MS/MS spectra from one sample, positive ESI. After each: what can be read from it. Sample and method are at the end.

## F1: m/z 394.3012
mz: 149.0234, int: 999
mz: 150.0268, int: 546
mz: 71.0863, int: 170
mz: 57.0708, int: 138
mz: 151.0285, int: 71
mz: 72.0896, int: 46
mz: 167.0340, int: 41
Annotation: Ion formula C22H42NaO4+; adduct and structure open. The selected precursor is its M+1 isotope peak. Retention time: 834 s.

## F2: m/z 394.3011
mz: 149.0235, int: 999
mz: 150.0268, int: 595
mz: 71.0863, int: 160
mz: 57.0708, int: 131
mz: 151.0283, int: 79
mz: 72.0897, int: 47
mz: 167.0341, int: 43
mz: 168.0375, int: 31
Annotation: Ion formula C22H42NaO4+; adduct and structure open. The selected precursor is its M+1 isotope peak. Retention time: 842 s.

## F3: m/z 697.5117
mz: 283.2631, int: 999 (C18H35O2+)
mz: 284.2669, int: 186
mz: 89.0604, int: 156 (C4H9O2+)
mz: 133.0862, int: 42 (C6H13O3+)
Annotation: Tentatively CCCCCCCCCCCCCCCC(=O)OCCOCCOCCOCCOCCOCCOCCOCCOCCOCCO or a related isomer (C36H72O12, [M+H]+). Likely class: Fatty Acyls. Retention time: 839 s.
Structure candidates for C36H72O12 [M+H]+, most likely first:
- CCCCCCCCCCCCCCCC(=O)OCCOCCOCCOCCOCCOCCOCCOCCOCCOCCO, p=0.64
- none of these, p=0.36

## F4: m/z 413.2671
mz: 119.0858, int: 999 (C9H11+)
mz: 89.0604, int: 768 (C4H9O2+)
mz: 125.0002, int: 605 (C2H6O4P+)
mz: 57.0707, int: 425 (C4H9+)
mz: 71.0863, int: 385 (C5H11+)
mz: 85.1017, int: 383 (C6H13+)
mz: 74.0972, int: 356
mz: 115.0871, int: 304
mz: 98.9848, int: 272 (H4O4P+)
mz: 69.0708, int: 134 (C5H9+)
mz: 301.1422, int: 128 (C11H26O7P+ loss of C8H16)
mz: 95.0861, int: 123 (C7H11+)
mz: 155.0101, int: 119 (C3H8O5P+)
mz: 81.0704, int: 112 (C6H9+)
Annotation: Ion formula probably C19H42O7P+. Retention time: 834 s.
Structure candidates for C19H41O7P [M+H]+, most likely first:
- 2-[2-(2-tridecoxyethoxy)ethoxy]ethyl dihydrogen phosphate, CCCCCCCCCCCCCOCCOCCOCCOP(=O)(O)O, p=0.18
- CC(C)CCCCCCCCCCOCCOCCOCCOP(=O)(O)O, p=0.06
- CCCCCCCCCCCCCOP(=O)(O)OCCOCCOCCO, p=0.03
- none of these, p=0.73

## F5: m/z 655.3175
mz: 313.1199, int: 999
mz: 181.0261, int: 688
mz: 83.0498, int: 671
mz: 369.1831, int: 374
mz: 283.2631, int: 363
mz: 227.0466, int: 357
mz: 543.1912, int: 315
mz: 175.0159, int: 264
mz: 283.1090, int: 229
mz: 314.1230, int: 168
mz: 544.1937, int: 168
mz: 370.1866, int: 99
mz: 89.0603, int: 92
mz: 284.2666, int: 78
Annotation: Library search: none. No formula scored well. Low-mass fragments fit 89.0603 C4H9O2+, 83.0498 C5H7O+. Retention time: 844 s.

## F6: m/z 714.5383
mz: 283.2630, int: 999 (C18H35O2+)
mz: 284.2664, int: 230
mz: 89.0603, int: 190 (C4H9O2+)
mz: 133.0860, int: 62 (C6H13O3+)
Annotation: [M+NH4]+ of C36H72O12; probably CCCCCCCCCCCCCCCC(=O)OCCOCCOCCOCCOCCOCCOCCOCCOCCOCCO or a near isomer. Likely class: Fatty Acyls. Retention time: 842 s.
Structure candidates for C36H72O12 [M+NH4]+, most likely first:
- CCCCCCCCCCCCCCCC(=O)OCCOCCOCCOCCOCCOCCOCCOCCOCCOCCO, p=0.74
- none of these, p=0.26

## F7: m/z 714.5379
mz: 283.2630, int: 999 (C18H35O2+)
mz: 284.2664, int: 197
mz: 89.0603, int: 169 (C4H9O2+)
mz: 133.0862, int: 59 (C6H13O3+)
Annotation: [M+NH4]+ of C36H72O12; probably CCCCCCCCCCCCCCCC(=O)OCCOCCOCCOCCOCCOCCOCCOCCOCCOCCO or a near isomer. Likely class: Fatty Acyls. Retention time: 839 s.
Structure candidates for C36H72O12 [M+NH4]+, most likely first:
- CCCCCCCCCCCCCCCC(=O)OCCOCCOCCOCCOCCOCCOCCOCCOCCOCCO, p=0.74
- none of these, p=0.26

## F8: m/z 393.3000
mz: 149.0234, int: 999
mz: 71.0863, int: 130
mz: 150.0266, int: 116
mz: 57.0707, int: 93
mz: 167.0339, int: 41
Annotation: Ion formula C22H42NaO4+; adduct and structure open. Retention time: 838 s.

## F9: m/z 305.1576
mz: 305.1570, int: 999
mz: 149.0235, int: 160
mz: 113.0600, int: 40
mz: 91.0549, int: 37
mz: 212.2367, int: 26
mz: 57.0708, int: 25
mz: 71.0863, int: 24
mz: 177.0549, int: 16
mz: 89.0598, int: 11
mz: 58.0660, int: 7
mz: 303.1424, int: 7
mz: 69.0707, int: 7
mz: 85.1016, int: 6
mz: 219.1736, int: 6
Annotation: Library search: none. Candidate ion formulas, none certain: C12H26NaO7+ (score 0.58, explains 74%). If right, neutral C12H26O7, [M+Na]+. Under C12H26NaO7+: fragment formulas: 113.0600 C6H9O2+, 91.0549 C7H7+, 89.0598 C4H9O2+, 71.0863 C5H11+, 69.0707 C5H9+, 57.0708 C4H9+. Retention time: 843 s.

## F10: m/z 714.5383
mz: 283.2630, int: 999 (C18H35O2+)
mz: 284.2664, int: 238
mz: 89.0603, int: 214 (C4H9O2+)
mz: 133.0859, int: 61 (C6H13O3+)
mz: 285.2699, int: 33
Annotation: [M+NH4]+ of C36H72O12; probably CCCCCCCCCCCCCCCC(=O)OCCOCCOCCOCCOCCOCCOCCOCCOCCOCCO or a near isomer. Likely class: Fatty Acyls. Retention time: 835 s.
Structure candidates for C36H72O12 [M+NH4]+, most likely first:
- CCCCCCCCCCCCCCCC(=O)OCCOCCOCCOCCOCCOCCOCCOCCOCCOCCO, p=0.74
- none of these, p=0.26

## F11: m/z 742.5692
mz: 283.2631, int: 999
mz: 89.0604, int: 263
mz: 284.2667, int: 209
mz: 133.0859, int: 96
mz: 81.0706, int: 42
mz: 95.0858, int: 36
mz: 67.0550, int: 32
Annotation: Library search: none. Candidate ion formulas, none certain: C38H80NO12+ (score 0.45, explains 81%). Low-mass fragments fit 89.0604 C4H9O2+. Commonly read as 89.0604 (polyethylene glycol unit), though other structures fit. Retention time: 837 s.

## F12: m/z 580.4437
mz: 171.1380, int: 999 (C10H19O2+)
mz: 199.1695, int: 977 (C12H23O2+ from *CCOC(=O)CCCCCCCCC)
mz: 200.1728, int: 123
mz: 172.1414, int: 100
mz: 140.0820, int: 87
Annotation: [M+NH4]+ of C30H58O9, probably CCCCCCCCCC(=O)OCCOCCOCCOCCOCCOCCOC(=O)CCCCCCC. Retention time: 843 s.
Structure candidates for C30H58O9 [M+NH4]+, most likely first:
- CCCCCCCCCC(=O)OCCOCCOCCOCCOCCOCCOC(=O)CCCCCCC, p=0.72
- CCCCCCCCCC(=O)OCCOCCOCCOCCOCCOCCOC(=O)C(CC)CCCC, p=0.06
- none of these, p=0.22

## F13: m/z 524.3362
mz: 104.1075, int: 999 (C5H14NO+)
mz: 184.0734, int: 984 (C5H15NO4P+)
mz: 86.0971, int: 239 (C5H12N+)
mz: 125.0001, int: 80 (C2H6O4P+)
mz: 60.0816, int: 64 (C3H10N+)
mz: 185.0771, int: 54
mz: 105.1107, int: 53
Annotation: Likely formula C25H50NO8P ([M+H]+, ion C25H51NO8P+). Likely class: Glycerophospholipids. Retention time: 835 s.

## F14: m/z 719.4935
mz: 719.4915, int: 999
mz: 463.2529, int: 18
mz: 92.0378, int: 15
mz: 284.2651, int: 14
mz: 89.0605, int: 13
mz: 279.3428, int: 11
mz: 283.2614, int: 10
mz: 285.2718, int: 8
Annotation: Ion formula C36H72NaO12+; adduct and structure open. Another ion of the same compound would help confirm this. Retention time: 841 s.

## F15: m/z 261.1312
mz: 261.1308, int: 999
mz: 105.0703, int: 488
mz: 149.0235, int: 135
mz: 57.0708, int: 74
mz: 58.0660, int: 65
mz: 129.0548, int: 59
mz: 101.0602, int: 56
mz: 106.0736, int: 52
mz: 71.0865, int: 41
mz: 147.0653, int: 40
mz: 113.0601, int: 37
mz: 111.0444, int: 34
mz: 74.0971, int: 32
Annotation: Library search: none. No formula scored well. Low-mass fragments fit 105.0703 C8H9+, 74.0971 C4H12N+, 71.0865 C5H11+, 58.0660 C3H8N+. Retention time: 838 s.

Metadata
Organism or sample type: Theonella swinhoei
MS platform: Q Exactive
Study design: Extracts of whole Theonella swinhoei (yellow chemotype) sponge were compared with two Entotheonella-enriched cell fractions obtained by differential centrifugation. The aim is to link the sponge's polyketides and modified peptides to the Entotheonella symbiont.
Material: whole sponge
Strain: yellow chemotype
Title: Theonella swinhoei (yellow chemotype) and Entotheonella enriched cell fractions
